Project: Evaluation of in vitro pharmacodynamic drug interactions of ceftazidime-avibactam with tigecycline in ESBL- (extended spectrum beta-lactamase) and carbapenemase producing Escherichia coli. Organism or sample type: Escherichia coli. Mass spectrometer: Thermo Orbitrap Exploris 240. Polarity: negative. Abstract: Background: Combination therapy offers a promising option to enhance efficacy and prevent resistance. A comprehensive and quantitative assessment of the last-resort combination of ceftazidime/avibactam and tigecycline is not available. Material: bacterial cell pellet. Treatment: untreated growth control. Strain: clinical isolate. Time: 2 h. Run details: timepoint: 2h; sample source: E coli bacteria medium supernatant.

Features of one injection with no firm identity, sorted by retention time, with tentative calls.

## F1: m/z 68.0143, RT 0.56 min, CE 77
[45.2760 3, 50.0037 53 (C3N- (loss of H2O)), 58.0625 3, 58.1817 3, 68.0143 100 (C3H2NO- precursor)]
ID: Likely formula C3H3NO ([M-H]-, ion C3H2NO-). Confidence 0.91.

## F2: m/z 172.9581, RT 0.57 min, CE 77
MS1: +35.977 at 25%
[40.0193 4, 76.9701 29 (CHO2S- (loss of CH4O3S)), 84.4310 4, 98.7235 4, 136.8017 4, 154.9478 100 (C2H3O4S2- (loss of H2O))]
ID: Tentative composition C2H5O5S2-. A better scan would help confirm this. Confidence 0.70.

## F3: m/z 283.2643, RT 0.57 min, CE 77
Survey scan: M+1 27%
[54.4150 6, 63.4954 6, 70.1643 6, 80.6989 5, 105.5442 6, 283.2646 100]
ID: Tentative composition C18H35O2-. A better scan would help confirm this.
